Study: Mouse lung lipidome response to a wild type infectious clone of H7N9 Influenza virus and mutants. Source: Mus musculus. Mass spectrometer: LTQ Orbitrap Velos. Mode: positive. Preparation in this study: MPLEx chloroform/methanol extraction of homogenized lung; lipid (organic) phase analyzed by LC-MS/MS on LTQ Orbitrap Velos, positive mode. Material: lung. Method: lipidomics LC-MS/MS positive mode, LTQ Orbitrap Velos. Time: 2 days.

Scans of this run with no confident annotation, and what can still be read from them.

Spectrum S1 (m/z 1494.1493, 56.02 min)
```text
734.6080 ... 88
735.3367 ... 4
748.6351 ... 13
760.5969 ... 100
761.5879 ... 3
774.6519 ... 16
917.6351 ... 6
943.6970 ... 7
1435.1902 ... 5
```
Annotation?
Tentative composition C80H164N2NaO16P2+. This ion alone may not settle the call. Much of the strong signal is not assigned to this ion.

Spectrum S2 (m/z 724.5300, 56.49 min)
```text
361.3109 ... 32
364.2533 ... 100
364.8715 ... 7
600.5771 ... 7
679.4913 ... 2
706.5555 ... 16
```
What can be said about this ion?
Ion formula C41H75NO7P+; adduct and structure open. Likely class: Glycerophospholipids. This scan alone may not settle the call. (p = 0.98).
Peak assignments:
  361.3109: C24H41O2+

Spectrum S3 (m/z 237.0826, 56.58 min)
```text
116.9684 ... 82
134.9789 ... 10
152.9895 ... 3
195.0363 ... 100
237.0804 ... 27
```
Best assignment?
Likely calcium adduct ion: CaC8H21O3S+. (p = 0.93)

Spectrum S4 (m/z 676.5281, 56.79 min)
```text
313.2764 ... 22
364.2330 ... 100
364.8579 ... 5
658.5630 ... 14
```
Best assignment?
Tentative composition C37H75NO7P+.

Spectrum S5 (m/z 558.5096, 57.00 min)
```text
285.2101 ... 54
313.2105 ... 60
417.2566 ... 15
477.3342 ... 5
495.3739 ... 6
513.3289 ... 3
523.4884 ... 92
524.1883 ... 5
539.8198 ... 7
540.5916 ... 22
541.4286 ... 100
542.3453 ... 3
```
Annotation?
Tentative composition C33H68NO5+. This scan alone may not settle the call. Much of the strong signal is not assigned to this ion.

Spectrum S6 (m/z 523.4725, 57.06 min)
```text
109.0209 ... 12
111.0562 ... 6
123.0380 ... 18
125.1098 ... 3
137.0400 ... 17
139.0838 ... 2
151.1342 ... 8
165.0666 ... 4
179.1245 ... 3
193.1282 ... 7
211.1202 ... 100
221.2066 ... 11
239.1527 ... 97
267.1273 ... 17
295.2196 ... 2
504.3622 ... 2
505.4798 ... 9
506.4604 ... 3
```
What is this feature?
Ion formula C33H63O4+; adduct and structure open. This scan alone may not settle the call.

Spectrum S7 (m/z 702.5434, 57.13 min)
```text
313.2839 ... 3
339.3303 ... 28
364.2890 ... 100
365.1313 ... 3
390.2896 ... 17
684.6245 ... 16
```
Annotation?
Tentative composition C39H77NO7P+. This scan alone may not settle the call. (p = 0.71)

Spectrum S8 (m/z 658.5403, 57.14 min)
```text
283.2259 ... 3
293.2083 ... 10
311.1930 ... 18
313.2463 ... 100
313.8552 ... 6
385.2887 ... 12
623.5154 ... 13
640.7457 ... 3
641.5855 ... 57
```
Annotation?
Ion formula C41H72NO5+; adduct and structure open. This scan alone may not settle the call. Much of the strong signal is not assigned to this ion.

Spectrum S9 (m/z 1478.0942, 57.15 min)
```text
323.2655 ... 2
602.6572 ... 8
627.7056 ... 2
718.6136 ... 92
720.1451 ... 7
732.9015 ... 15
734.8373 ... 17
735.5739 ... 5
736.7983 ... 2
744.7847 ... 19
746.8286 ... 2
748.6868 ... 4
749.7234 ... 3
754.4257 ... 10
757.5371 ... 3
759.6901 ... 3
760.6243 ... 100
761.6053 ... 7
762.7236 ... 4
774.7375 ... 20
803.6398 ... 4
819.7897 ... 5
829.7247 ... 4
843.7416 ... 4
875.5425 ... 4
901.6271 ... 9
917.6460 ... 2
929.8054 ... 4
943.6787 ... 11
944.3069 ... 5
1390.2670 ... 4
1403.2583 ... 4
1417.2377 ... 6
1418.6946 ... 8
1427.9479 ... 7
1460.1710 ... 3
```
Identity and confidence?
Ion formula C82H156N2NaO14P2+; adduct and structure open. This ion alone may not settle the call. Much of the strong signal is not assigned to this ion.

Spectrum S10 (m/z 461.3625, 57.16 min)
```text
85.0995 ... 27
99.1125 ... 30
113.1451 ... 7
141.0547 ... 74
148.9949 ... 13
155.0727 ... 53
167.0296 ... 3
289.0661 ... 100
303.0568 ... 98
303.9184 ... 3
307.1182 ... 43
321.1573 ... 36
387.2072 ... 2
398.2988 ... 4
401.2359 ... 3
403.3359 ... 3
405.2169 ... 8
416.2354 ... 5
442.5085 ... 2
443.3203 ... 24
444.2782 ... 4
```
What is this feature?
Ion formula C29H49O4+; adduct and structure open. This scan alone may not settle the call. Much of the strong signal is not assigned to this ion.

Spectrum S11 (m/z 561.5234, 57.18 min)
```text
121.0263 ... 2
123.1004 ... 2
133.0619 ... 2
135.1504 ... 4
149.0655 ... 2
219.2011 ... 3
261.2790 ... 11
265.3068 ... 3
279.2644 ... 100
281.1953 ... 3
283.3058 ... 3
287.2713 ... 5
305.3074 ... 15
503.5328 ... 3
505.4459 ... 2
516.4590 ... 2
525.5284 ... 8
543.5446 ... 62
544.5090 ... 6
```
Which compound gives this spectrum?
Tentative composition C37H69O3+. This scan alone may not settle the call. Much of the strong signal is not assigned to this ion.

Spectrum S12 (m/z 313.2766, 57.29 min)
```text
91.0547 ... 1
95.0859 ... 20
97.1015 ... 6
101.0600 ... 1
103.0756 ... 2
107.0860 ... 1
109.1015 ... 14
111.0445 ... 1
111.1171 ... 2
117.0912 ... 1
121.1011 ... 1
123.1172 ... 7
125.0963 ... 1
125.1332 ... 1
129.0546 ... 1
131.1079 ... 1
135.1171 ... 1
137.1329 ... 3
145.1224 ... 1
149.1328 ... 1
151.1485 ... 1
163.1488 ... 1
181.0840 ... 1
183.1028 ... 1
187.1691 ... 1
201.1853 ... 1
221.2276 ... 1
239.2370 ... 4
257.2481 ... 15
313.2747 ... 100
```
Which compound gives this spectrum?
Small ions: 111.1171 C8H15+, 111.0445 C6H7O2+, 109.1015 C8H13+, 103.0756 C5H11O2+, 101.0600 C5H9O2+, 97.1015 C7H13+, 95.0859 C7H11+.

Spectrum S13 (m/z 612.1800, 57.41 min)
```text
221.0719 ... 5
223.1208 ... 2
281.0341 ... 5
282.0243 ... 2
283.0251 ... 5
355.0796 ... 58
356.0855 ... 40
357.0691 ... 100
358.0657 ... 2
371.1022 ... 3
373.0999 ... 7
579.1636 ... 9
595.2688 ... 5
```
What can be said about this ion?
Likely siloxane background ion. This scan alone may not settle the call. (p = 0.93)

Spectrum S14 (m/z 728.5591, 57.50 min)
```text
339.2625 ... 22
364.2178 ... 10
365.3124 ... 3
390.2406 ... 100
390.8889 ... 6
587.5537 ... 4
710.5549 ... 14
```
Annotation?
Likely formula C41H78NO7P ([M+H]+, ion C41H79NO7P+). Likely class: Glycerophospholipids. This scan alone may not settle the call. (p = 0.93).
Peak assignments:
  390.2406: C19H37NO5P+

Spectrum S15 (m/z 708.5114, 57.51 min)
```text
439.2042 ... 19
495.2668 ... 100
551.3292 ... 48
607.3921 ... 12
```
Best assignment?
Formula candidates: C44H71NO4P+ (score 0.12, explains 100%).

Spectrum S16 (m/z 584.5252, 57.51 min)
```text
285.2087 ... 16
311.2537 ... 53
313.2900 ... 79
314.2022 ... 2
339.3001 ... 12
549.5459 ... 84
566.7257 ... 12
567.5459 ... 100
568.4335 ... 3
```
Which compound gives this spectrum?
Tentative composition C35H70NO5+. Much of the strong signal is not assigned to this ion.
